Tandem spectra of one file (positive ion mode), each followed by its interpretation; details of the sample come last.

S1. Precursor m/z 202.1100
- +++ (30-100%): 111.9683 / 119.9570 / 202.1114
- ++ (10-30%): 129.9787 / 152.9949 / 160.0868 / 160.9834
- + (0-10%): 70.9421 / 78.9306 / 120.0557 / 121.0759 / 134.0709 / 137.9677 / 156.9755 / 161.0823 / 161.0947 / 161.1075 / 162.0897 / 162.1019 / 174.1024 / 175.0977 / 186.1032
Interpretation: Low-mass fragments fit 161.0823 C8H9N4+, 160.0868 C9H10N3+. It comes off at 538 s.

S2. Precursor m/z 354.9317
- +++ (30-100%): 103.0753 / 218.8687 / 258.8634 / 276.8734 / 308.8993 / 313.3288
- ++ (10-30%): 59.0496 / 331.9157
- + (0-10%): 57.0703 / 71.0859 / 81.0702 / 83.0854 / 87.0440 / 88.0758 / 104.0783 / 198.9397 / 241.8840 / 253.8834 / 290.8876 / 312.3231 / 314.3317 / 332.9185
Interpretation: Reads as inorganic or metal-containing ion. This scan alone may not settle the call. (p = 0.78). It comes off at 541 s.

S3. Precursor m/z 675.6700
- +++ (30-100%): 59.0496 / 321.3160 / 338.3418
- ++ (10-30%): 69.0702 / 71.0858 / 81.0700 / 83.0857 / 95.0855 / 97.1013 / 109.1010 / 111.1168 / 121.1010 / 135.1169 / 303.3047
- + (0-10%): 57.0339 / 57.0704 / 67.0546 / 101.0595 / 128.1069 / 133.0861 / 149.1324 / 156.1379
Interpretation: Low-mass fragments fit 156.1379 C9H18NO+, 149.1324 C11H17+, 135.1169 C10H15+, 133.0861 C6H13O3+, 128.1069 C7H14NO+, 121.1010 C9H13+, 111.1168 C8H15+, 109.1010 C8H13+, 101.0595 C5H9O2+, 97.1013 C7H13+, 95.0855 C7H11+, 83.0857 C6H11+, 81.0700 C6H9+, 71.0858 C5H11+, 69.0702 C5H9+, 67.0546 C5H7+, 59.0496 C3H7O+, 57.0704 C4H9+, 57.0339 C3H5O+. It comes off at 544 s.

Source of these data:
Organism or sample type: Mus musculus
Mass spectrometer: Q Exactive
Study design: Mouse serum metabolomics comparing sleep-deprived mice with controls. Serum was collected at necropsy and analysed by untargeted LC-MS/MS in positive mode.
Preparation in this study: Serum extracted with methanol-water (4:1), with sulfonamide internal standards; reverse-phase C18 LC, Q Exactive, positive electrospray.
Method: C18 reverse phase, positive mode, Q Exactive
Material: serum
Health: healthy
Strain: C57BL/6N
Extract: methanol-water (4:1)
Treatment: control (no sleep deprivation)
Dataset: ONR Primary - plasma
Accession: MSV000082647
